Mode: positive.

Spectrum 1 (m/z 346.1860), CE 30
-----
60.0149:47.7
81.0185:53.4 CH5O4+
88.1118:100.0 C5H14N+
99.0434:48.0 C5H7O2+
113.0592:57.6 C6H9O2+
145.9254:53.5
-----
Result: Tentative composition C16H28NO7+. The spectrum may be mixed. Elutes at 27.4 min.

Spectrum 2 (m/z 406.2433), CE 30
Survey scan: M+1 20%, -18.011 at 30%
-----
55.0543:9.5 C4H7+
57.0335:15.3 C3H5O+
59.0494:9.3 C3H7O+
59.0602:25.5
60.0808:14.0
71.0491:10.1 C4H7O+
74.0964:19.6
88.1119:100.0
95.0855:16.4 C7H11+
97.0646:54.9 C6H9O+
99.0438:53.4 C5H7O2+
99.0804:17.3 C6H11O+
101.0595:34.0 C5H9O2+
102.1277:23.3
109.0649:15.3 C7H9O+
109.1013:10.5 C8H13+
111.0803:26.8 C7H11O+
113.0595:28.6 C6H9O2+
115.0751:30.5 C6H11O2+
121.1013:11.5 C9H13+
123.0801:34.8 C8H11O+
125.0596:11.2 C7H9O2+
131.0702:11.3 C6H11O3+
137.0963:11.7 C9H13O+
139.1120:10.6 C9H15O+
157.0858:13.3 C8H13O3+
169.0859:36.4 C9H13O3+
406.2415:16.8 C19H36NO8+ (precursor)
-----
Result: Tentative composition C19H36NO8+. Elutes at 27.5 min.

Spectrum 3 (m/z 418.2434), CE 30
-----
59.0603:56.5
74.0964:72.8 C4H12N+
78.0795:52.4
88.1119:100.0 C5H14N+
99.0439:72.0 C5H7O2+
-----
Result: Tentative composition C20H36NO8+. Another ion of the same compound would help confirm this. The spectrum may be mixed. Elutes at 27.5 min.

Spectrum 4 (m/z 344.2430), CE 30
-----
71.9495:31.2
74.0961:33.3 C4H12N+
88.1121:100.0 C5H14N+
99.0443:31.1 C5H7O2+
302.0759:29.3
313.0928:28.8
-----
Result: Tentative composition C18H34NO5+. The spectrum may be mixed. Elutes at 27.5 min.

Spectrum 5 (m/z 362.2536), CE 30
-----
74.0963:100.0 C4H12N+
97.0644:84.8 C6H9O+
99.0437:78.4 C5H7O2+
101.0599:65.3 C5H9O2+
115.0750:64.5 C6H11O2+
123.0804:68.2 C8H11O+
205.1269:55.3
285.1251:52.8
-----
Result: Tentative composition C18H36NO6+. The spectrum may be mixed. Elutes at 27.5 min.

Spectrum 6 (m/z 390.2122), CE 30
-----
74.0963:83.3
88.1115:74.7
101.0590:50.8 C5H9O2+
110.1444:52.4
117.0643:40.9
149.0234:100.0 C8H5O3+
150.1343:47.4
201.8580:46.5
-----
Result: Tentative composition C18H32NO8+. A better scan would help confirm this. The spectrum may be mixed. Elutes at 27.5 min.

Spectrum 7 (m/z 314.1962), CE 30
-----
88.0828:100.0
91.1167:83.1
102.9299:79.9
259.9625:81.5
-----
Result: Tentative composition C16H28NO5+. A better scan would help confirm this. Much of the strong signal is not assigned to this ion. The spectrum may be mixed. Elutes at 27.5 min.

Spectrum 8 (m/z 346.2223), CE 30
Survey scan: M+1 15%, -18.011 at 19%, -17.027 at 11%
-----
59.0604:100.0
60.0812:74.8 C3H10N+
71.0914:71.3
88.1116:69.7 C5H14N+
169.0875:72.0 C12H11N+•
-----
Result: Tentative composition C17H32NO6+. A better scan would help confirm this. Elutes at 27.5 min.

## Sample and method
Source: Caenorhabditis elegans
Mass spectrometer: Thermo Orbitrap ID-X Tribrid
Method: positive mode lipidomics, C18
Time: day 1 adult
Genotype: osm-8(dr170) mutant
Material: whole worms (day 1 adults)
Medium: NGM plates with OP50, 51 mM NaCl
This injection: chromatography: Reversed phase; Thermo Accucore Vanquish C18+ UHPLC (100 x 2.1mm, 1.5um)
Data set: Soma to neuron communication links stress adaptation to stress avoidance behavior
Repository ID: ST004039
